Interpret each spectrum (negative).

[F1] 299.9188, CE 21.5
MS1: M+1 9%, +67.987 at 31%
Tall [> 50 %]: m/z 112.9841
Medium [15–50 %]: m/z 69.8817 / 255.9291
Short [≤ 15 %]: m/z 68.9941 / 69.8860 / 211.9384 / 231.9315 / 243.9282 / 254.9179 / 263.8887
Reads as inorganic or metal-containing ion. Retention 30.0 min.

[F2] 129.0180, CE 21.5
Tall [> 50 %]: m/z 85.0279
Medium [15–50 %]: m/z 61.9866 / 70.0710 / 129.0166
Reads as inorganic or metal-containing ion. A better scan would help confirm this. The spectrum may be mixed. Retention 30.0 min.

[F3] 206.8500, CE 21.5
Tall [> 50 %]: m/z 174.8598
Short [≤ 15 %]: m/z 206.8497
Reads as inorganic or metal-containing ion. Retention 30.0 min.

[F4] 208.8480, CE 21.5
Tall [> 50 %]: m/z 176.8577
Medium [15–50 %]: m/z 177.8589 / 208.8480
Reads as inorganic or metal-containing ion. Retention 30.0 min.

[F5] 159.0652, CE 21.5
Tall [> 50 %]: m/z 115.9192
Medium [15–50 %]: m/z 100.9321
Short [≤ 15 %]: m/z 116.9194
Reads as inorganic or metal-containing ion. The spectrum may be mixed. Retention 30.1 min.

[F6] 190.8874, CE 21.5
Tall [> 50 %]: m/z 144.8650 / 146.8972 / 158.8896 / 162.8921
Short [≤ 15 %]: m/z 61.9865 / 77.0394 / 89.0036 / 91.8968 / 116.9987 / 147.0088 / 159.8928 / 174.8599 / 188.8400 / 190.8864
Reads as inorganic or metal-containing ion. The spectrum may be mixed. Retention 30.1 min.

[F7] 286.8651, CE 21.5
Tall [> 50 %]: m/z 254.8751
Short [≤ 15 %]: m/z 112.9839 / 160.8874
Reads as inorganic or metal-containing ion. A better scan would help confirm this. Retention 30.1 min.

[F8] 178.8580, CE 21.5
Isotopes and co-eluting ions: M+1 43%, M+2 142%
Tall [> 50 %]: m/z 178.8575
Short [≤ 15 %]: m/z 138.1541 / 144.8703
Reads as inorganic or metal-containing ion. A better scan would help confirm this. Retention 30.1 min.

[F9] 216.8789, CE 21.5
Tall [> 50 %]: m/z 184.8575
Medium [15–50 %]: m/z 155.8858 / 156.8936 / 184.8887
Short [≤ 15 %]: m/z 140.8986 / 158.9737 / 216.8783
Reads as inorganic or metal-containing ion. The spectrum may be mixed. Retention 30.1 min.

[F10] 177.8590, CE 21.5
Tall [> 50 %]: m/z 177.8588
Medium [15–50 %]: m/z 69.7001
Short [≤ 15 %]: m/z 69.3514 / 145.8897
Reads as inorganic or metal-containing ion. A better scan would help confirm this. Retention 30.1 min.

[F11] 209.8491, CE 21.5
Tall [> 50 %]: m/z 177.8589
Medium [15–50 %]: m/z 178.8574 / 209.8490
Reads as inorganic or metal-containing ion. Retention 30.1 min.

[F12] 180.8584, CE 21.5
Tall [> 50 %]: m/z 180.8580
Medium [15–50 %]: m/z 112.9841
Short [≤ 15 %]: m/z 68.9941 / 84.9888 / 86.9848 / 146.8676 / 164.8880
Reads as inorganic or metal-containing ion. The spectrum may be mixed. Retention 30.1 min.

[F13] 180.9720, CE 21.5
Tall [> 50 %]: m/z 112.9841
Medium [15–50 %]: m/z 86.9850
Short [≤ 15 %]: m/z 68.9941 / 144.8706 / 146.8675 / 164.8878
Reads as inorganic or metal-containing ion. The spectrum may be mixed. Retention 30.1 min.

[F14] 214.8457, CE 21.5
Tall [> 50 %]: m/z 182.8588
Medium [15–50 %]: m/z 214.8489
Reads as inorganic or metal-containing ion. The spectrum may be mixed. Retention 30.1 min.

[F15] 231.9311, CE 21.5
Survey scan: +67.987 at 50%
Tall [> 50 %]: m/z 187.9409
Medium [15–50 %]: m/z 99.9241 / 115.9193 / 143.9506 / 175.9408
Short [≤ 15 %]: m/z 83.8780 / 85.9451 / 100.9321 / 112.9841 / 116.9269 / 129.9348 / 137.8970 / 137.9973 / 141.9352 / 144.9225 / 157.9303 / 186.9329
Reads as inorganic or metal-containing ion. Retention 30.1 min.

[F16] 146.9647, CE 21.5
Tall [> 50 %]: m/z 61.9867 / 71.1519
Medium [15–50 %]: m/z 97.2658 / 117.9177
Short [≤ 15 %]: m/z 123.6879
Reads as inorganic or metal-containing ion. A better scan would help confirm this. Retention 30.1 min.

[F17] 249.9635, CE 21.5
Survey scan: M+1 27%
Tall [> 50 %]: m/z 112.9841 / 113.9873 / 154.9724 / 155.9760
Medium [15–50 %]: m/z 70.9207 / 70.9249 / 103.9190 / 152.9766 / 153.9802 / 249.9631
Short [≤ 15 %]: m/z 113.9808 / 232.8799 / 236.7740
Reads as inorganic or metal-containing ion. Retention 30.1 min.

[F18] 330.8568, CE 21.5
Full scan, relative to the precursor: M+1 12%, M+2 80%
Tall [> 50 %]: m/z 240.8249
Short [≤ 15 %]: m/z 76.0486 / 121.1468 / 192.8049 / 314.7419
Reads as inorganic or metal-containing ion. Retention 30.1 min.

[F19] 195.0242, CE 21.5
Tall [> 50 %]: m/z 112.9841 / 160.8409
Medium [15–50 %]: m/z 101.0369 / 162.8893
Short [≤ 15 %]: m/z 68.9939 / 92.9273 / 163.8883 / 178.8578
Reads as inorganic or metal-containing ion. The spectrum may be mixed. Retention 30.2 min.

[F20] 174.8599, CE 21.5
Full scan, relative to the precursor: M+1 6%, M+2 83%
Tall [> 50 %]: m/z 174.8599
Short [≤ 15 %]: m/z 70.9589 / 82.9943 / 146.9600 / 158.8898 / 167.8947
Reads as inorganic or metal-containing ion. A better scan would help confirm this. Retention 30.2 min.

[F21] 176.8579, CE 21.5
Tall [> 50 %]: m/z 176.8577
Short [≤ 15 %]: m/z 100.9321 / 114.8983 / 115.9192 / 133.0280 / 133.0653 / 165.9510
Reads as inorganic or metal-containing ion. Retention 30.2 min.

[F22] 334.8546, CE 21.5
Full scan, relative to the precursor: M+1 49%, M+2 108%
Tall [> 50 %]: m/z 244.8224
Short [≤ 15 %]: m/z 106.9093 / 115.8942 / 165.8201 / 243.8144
Reads as inorganic or metal-containing ion. Retention 30.2 min.

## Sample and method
Species: Solanum lycopersicum
Instrument: Thermo Q Exactive Plus Orbitrap
This injection: method: C30 reversed phase, negative mode; extract: isopropanol/chloroform/methanol lipid extraction; strain: Moneymaker; material: roots; treatment: control (no waterlogging)
Study: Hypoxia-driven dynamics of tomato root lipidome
